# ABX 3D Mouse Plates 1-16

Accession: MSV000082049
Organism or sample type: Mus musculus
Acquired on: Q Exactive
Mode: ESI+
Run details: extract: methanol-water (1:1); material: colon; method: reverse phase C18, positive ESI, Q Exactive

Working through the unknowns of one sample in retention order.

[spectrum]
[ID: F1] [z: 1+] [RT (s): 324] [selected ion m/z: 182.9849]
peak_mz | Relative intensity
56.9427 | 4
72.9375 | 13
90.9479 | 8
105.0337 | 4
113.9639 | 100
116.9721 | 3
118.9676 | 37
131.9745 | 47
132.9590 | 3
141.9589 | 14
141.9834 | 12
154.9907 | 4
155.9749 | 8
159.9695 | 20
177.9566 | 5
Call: Likely inorganic or metal-containing ion.

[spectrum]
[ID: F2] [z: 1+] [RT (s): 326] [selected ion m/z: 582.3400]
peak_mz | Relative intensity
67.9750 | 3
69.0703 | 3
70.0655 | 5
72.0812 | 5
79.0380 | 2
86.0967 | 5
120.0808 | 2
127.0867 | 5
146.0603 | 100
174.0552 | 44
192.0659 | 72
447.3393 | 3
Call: Ion formula probably C34H48NO7+.
Peak assignments: 192.0659 C10H10NO3+ | 174.0552 C10H8NO2+ | 146.0603 C9H8NO+ | 86.0967 C5H12N+ | 72.0812 C4H10N+ | 70.0655 C4H8N+

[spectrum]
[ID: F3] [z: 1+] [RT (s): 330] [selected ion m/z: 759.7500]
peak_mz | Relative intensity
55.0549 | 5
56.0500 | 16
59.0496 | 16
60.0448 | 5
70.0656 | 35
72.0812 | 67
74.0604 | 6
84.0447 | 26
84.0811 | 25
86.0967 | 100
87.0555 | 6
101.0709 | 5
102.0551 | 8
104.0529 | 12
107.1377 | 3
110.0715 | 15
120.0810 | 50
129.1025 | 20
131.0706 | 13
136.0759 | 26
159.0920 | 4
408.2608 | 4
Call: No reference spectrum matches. Candidate ion formulas, none certain: C53H95N2+ 0.29. Fragments with one fitting formula: 136.0759 C8H10NO+, 131.0706 C6H11O3+, 129.1025 C6H13N2O+, 120.0810 C8H10N+, 110.0715 C5H8N3+, 102.0551 C4H8NO2+, 101.0709 C4H9N2O+, 87.0555 C3H7N2O+, 86.0967 C5H12N+, 84.0811 C5H10N+, 84.0447 C4H6NO+, 74.0604 C3H8NO+, 72.0812 C4H10N+, 70.0656 C4H8N+, 59.0496 C3H7O+, 56.0500 C3H6N+, 55.0549 C4H7+.

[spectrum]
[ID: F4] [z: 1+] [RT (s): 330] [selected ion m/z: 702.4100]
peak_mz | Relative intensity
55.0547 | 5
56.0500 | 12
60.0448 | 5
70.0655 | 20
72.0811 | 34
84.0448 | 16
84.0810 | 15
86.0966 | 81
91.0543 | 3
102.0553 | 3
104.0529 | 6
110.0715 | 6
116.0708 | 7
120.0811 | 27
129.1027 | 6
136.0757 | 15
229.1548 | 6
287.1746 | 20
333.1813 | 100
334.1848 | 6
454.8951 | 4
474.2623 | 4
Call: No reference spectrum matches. No formula scored well. Fragments with one fitting formula: 136.0757 C8H10NO+, 129.1027 C6H13N2O+, 120.0811 C8H10N+, 116.0708 C5H10NO2+, 110.0715 C5H8N3+, 86.0966 C5H12N+, 84.0810 C5H10N+, 84.0448 C4H6NO+, 72.0811 C4H10N+, 70.0655 C4H8N+, 60.0448 C2H6NO+, 56.0500 C3H6N+.

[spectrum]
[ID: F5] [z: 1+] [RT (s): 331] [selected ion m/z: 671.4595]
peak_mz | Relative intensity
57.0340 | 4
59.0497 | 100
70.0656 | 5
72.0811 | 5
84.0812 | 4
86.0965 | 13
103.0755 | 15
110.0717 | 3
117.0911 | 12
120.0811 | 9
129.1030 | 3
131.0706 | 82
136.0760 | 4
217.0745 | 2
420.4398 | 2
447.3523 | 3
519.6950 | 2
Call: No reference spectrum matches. Candidate ion formulas, none certain: C32H68N2O10P+ 0.26; C34H63N4O9+ 0.18. Fragments with one fitting formula: 131.0706 C6H11O3+, 120.0811 C8H10N+, 117.0911 C6H13O2+, 103.0755 C5H11O2+, 86.0965 C5H12N+, 72.0811 C4H10N+, 59.0497 C3H7O+.

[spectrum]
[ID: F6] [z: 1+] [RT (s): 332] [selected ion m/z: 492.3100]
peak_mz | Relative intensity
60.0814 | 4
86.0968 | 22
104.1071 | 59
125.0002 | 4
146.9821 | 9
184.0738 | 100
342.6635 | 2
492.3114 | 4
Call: A weak lead: LPC 16:2, C24H46NO7P, [M+H]+.
Peak assignments: 492.3114 C24H47NO7P+ precursor | 184.0738 C5H15NO4P+ | 104.1071 C5H14NO+ | 86.0968 C5H12N+ | 60.0814 C3H10N+

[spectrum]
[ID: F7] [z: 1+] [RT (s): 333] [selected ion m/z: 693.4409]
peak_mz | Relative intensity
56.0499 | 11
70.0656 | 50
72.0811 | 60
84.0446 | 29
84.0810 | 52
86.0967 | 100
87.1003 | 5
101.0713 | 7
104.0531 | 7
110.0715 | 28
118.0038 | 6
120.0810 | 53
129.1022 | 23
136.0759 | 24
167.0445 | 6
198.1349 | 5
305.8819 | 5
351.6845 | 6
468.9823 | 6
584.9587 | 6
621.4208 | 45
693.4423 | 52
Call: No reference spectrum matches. No formula scored well. Fragments with one fitting formula: 136.0759 C8H10NO+, 129.1022 C6H13N2O+, 120.0810 C8H10N+, 110.0715 C5H8N3+, 101.0713 C4H9N2O+, 86.0967 C5H12N+, 84.0810 C5H10N+, 84.0446 C4H6NO+, 72.0811 C4H10N+, 70.0656 C4H8N+, 56.0499 C3H6N+.

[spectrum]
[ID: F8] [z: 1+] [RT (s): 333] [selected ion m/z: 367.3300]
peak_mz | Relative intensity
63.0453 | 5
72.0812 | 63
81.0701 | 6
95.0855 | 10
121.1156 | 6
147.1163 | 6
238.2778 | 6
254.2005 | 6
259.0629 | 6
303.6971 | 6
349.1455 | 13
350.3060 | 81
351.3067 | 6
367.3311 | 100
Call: A weak lead: FA 18:2;O amide of putrescine, C22H42N2O2, [M+H]+.
Peak assignments: 367.3311 C22H43N2O2+ precursor | 350.3060 C22H40NO2+ | 147.1163 C11H15+ | 95.0855 C7H11+ | 81.0701 C6H9+ | 72.0812 C4H10N+

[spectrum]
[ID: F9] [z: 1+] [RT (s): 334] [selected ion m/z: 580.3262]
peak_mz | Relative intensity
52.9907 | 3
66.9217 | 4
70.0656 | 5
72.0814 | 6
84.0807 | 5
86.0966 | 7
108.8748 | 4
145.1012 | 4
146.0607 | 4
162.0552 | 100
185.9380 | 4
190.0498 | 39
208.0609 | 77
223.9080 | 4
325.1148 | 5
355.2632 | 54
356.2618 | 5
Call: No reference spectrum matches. Candidate ion formulas, none certain: C34H46NO7+ 0.68; C27H51NO10P+ 0.12. If C34H46NO7+: fragment formulas: 355.2632 C24H35O2+, 208.0609 C10H10NO4+, 190.0498 C10H8NO3+, 162.0552 C9H8NO2+, 146.0607 C9H8NO+, 86.0966 C5H12N+, 84.0807 C5H10N+, 72.0814 C4H10N+, 70.0656 C4H8N+.

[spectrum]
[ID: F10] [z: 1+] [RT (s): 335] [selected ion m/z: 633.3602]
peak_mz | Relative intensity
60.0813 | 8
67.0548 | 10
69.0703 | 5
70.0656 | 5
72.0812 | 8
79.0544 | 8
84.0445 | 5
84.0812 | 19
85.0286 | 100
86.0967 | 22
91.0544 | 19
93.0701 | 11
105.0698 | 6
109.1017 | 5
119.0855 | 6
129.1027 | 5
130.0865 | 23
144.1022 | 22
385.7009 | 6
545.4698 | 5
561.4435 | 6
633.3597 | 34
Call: Ion formula probably C31H49N6O8+. This spectrum alone may not be enough to confirm it.
Peak assignments: 633.3597 C31H49N6O8+ precursor | 144.1022 C7H14NO2+ | 130.0865 C6H12NO2+ | 129.1027 C6H13N2O+ | 119.0855 C9H11+ | 109.1017 C8H13+ | 105.0698 C8H9+ | 93.0701 C7H9+ | 91.0544 C7H7+ | 86.0967 C5H12N+ | 85.0286 C4H5O2+ | 84.0812 C5H10N+ | 84.0445 C4H6NO+ | 79.0544 C6H7+ | 72.0812 C4H10N+ | 70.0656 C4H8N+ | 69.0703 C5H9+ | 67.0548 C5H7+ | 60.0813 C3H10N+

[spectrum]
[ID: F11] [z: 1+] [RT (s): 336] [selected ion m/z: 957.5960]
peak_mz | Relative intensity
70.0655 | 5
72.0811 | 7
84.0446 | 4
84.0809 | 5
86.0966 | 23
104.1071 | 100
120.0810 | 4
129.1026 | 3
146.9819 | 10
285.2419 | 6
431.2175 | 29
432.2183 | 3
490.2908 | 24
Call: A weak lead: LPC 14:0, C22H46NO7P, [2M+Na]+. This ion alone may not settle the call.
Peak assignments: 490.2908 C22H46NNaO7P+ | 285.2419 C17H33O3+ | 146.9819 C2H5NaO4P+ | 120.0810 C8H10N+ | 104.1071 C5H14NO+ | 86.0966 C5H12N+ | 84.0809 C5H10N+ | 72.0811 C4H10N+ | 70.0655 C4H8N+

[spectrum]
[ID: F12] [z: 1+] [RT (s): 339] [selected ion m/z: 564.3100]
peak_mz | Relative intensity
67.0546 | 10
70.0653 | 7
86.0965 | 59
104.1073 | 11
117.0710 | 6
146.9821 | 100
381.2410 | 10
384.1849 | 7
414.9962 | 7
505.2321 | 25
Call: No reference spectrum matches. No formula scored well. Fragments with one fitting formula: 104.1073 C5H14NO+, 86.0965 C5H12N+, 70.0653 C4H8N+, 67.0546 C5H7+.

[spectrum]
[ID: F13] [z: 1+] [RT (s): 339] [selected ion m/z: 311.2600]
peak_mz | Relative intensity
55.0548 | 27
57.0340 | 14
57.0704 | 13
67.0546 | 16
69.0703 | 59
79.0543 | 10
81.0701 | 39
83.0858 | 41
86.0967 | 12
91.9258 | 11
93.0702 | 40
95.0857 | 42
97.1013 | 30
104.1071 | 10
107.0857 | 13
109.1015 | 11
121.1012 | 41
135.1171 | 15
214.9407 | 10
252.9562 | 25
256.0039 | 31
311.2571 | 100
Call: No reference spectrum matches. No formula scored well. Fragments with one fitting formula: 135.1171 C10H15+, 121.1012 C9H13+, 109.1015 C8H13+, 107.0857 C8H11+, 104.1071 C5H14NO+, 97.1013 C7H13+, 95.0857 C7H11+, 93.0702 C7H9+, 86.0967 C5H12N+, 83.0858 C6H11+, 81.0701 C6H9+, 79.0543 C6H7+, 69.0703 C5H9+, 67.0546 C5H7+, 57.0704 C4H9+, 57.0340 C3H5O+, 55.0548 C4H7+.

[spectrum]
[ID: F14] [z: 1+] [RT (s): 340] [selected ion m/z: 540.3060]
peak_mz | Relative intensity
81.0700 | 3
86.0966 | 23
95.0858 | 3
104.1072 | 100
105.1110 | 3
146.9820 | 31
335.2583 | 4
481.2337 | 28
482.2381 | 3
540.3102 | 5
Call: C26H48NNaO7P+; most likely C26H48NO7P as [M+Na]+. No structure assigned.
Peak assignments: 540.3102 C26H48NNaO7P+ precursor | 481.2337 C23H39NaO7P+ | 146.9820 C2H5NaO4P+ | 104.1072 C5H14NO+ | 86.0966 C5H12N+

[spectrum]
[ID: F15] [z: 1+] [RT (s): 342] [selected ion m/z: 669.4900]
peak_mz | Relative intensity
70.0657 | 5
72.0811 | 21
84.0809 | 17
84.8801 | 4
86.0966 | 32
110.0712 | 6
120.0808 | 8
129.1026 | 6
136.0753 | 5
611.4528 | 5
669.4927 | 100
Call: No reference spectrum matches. Candidate ion formulas, none certain: C34H65N6O7+ 0.14. Fragments with one fitting formula: 129.1026 C6H13N2O+, 120.0808 C8H10N+, 110.0712 C5H8N3+, 86.0966 C5H12N+, 84.0809 C5H10N+, 72.0811 C4H10N+, 70.0657 C4H8N+.

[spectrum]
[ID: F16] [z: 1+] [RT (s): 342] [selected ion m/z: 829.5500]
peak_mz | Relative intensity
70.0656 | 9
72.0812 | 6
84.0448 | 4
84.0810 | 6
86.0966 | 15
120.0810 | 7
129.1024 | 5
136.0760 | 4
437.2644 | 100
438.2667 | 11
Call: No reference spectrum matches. No formula scored well. Fragments with one fitting formula: 120.0810 C8H10N+, 86.0966 C5H12N+, 84.0810 C5H10N+, 72.0812 C4H10N+, 70.0656 C4H8N+.

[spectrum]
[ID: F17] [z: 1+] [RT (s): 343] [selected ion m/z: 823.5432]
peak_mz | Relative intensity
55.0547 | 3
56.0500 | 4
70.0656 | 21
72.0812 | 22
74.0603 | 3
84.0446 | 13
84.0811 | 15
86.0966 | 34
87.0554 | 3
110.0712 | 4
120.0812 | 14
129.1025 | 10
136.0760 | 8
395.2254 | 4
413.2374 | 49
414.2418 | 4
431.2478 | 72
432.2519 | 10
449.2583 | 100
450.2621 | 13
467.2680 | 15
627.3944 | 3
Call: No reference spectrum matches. No formula scored well. Fragments with one fitting formula: 136.0760 C8H10NO+, 129.1025 C6H13N2O+, 120.0812 C8H10N+, 86.0966 C5H12N+, 84.0811 C5H10N+, 84.0446 C4H6NO+, 72.0812 C4H10N+, 70.0656 C4H8N+.

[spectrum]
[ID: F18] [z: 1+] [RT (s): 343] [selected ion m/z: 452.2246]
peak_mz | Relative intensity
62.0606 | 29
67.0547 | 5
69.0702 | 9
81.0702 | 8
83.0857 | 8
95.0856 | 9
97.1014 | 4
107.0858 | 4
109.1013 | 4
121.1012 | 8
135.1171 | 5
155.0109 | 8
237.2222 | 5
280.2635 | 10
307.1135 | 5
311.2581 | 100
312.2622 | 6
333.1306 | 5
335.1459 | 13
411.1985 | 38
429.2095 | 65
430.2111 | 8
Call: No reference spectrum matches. No formula scored well. Fragments with one fitting formula: 135.1171 C10H15+, 121.1012 C9H13+, 95.0856 C7H11+, 83.0857 C6H11+, 81.0702 C6H9+, 69.0702 C5H9+, 62.0606 C2H8NO+.

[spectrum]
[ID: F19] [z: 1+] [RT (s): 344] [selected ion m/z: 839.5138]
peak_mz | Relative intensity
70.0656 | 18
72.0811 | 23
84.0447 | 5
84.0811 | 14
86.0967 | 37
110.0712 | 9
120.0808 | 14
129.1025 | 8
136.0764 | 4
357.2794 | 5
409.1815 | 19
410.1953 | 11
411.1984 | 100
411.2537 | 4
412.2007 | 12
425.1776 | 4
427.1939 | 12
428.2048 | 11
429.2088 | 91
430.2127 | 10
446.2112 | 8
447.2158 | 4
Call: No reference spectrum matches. No formula scored well. Fragments with one fitting formula: 129.1025 C6H13N2O+, 120.0808 C8H10N+, 110.0712 C5H8N3+, 86.0967 C5H12N+, 84.0811 C5H10N+, 84.0447 C4H6NO+, 72.0811 C4H10N+, 70.0656 C4H8N+.

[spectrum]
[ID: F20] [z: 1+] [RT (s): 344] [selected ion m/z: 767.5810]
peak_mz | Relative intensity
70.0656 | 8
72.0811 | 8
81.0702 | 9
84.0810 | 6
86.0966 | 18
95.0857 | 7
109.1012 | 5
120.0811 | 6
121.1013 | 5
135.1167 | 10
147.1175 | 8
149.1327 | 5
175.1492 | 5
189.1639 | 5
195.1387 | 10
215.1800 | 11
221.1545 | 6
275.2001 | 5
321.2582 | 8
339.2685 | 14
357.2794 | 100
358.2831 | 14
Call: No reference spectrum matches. No formula scored well. Fragments with one fitting formula: 149.1327 C11H17+, 147.1175 C11H15+, 135.1167 C10H15+, 121.1013 C9H13+, 120.0811 C8H10N+, 109.1012 C8H13+, 95.0857 C7H11+, 86.0966 C5H12N+, 84.0810 C5H10N+, 81.0702 C6H9+, 72.0811 C4H10N+, 70.0656 C4H8N+.

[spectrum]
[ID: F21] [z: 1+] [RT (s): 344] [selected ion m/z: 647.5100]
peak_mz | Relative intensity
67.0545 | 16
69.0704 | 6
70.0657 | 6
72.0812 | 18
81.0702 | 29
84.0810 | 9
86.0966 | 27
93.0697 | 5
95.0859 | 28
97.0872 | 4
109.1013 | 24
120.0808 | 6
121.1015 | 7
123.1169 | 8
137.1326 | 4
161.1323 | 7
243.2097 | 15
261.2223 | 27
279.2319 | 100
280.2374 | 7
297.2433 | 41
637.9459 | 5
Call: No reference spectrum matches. Candidate ion formulas, none certain: C37H67N4O5+ 0.15. Fragments with one fitting formula: 161.1323 C12H17+, 123.1169 C9H15+, 121.1015 C9H13+, 120.0808 C8H10N+, 109.1013 C8H13+, 95.0859 C7H11+, 93.0697 C7H9+, 86.0966 C5H12N+, 84.0810 C5H10N+, 81.0702 C6H9+, 72.0812 C4H10N+, 70.0657 C4H8N+, 69.0704 C5H9+, 67.0545 C5H7+.

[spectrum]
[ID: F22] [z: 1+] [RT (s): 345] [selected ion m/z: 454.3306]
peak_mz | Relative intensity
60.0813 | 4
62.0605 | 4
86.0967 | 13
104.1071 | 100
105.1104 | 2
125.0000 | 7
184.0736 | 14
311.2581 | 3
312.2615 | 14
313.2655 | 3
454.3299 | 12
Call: Likely the lipid LPC O-14:0 (C22H48NO6P, [M+H]+).
Peak assignments: 454.3299 C22H49NO6P+ precursor | 184.0736 C5H15NO4P+ | 125.0000 C2H6O4P+ | 104.1071 C5H14NO+ | 86.0967 C5H12N+ | 62.0605 C2H8NO+ | 60.0813 C3H10N+
